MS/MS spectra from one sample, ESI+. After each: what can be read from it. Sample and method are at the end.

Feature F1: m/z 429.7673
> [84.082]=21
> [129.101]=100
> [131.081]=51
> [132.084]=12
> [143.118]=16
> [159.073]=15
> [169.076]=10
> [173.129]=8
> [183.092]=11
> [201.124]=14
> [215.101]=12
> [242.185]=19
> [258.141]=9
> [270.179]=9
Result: Small ions: 84.082 C5H10N+. Often a marker: 84.082 (lysine or pipecolate immonium); isomers are possible. It comes off at 3.8 min.

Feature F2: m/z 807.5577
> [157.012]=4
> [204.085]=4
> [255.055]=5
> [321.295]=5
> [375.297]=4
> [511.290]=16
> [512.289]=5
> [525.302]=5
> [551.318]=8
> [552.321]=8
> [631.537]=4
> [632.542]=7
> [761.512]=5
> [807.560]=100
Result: Neutral losses: C2H6O to 761.512. It comes off at 11.6 min.

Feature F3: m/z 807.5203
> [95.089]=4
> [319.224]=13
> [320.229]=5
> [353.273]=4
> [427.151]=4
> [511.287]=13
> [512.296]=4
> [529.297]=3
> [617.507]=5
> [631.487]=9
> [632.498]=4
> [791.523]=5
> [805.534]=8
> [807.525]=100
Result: Neutral losses: C6H8O6 to 631.487. It comes off at 9.8 min.

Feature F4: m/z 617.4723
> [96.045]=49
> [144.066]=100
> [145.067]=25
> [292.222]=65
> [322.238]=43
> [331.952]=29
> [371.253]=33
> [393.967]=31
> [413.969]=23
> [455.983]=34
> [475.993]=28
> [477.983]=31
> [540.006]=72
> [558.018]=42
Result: No confident match or formula. It comes off at 7.7 min.

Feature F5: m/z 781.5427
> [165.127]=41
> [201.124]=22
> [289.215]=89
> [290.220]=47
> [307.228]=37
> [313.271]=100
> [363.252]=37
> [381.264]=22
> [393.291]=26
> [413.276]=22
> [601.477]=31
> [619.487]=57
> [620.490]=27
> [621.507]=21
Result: Neutral losses: C6H10O5 to 619.487, C6H12O6 to 601.477. It comes off at 9.4 min.

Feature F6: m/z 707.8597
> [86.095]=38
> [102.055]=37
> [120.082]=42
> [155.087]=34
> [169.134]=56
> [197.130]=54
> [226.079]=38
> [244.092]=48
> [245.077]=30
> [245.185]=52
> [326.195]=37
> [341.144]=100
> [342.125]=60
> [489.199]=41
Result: Small ions: 102.055 C4H8NO2+, 86.095 C5H12N+. Often a marker: 86.095 (leucine or isoleucine immonium); isomers are possible. It comes off at 4.6 min.

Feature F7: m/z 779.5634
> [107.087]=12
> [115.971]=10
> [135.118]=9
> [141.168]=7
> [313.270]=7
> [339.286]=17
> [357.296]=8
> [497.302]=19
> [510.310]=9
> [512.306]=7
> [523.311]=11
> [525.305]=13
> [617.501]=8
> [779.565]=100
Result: Small ions: 135.118 C10H15+, 107.087 C8H11+. It comes off at 11.4 min.

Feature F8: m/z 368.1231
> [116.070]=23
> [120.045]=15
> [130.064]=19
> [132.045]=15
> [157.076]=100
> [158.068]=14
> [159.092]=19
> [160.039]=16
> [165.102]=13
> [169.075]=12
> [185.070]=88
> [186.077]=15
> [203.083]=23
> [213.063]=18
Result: Small ions: 116.070 C5H10NO2+. Tentative formulas, best first: C19H18N3O5+ (89% of fragment height). It comes off at 4.1 min.

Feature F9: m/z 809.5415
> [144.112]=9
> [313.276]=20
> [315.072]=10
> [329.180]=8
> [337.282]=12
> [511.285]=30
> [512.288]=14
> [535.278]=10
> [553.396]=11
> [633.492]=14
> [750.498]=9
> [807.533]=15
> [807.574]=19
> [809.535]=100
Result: Unassigned. It comes off at 10.3 min.

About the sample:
Source given for the study: environmental samples
Acquired on: maXis
Preparation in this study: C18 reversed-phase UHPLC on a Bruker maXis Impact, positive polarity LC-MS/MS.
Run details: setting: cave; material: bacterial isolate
Title: Cave Bacteria Metabolic Profiling
Accession: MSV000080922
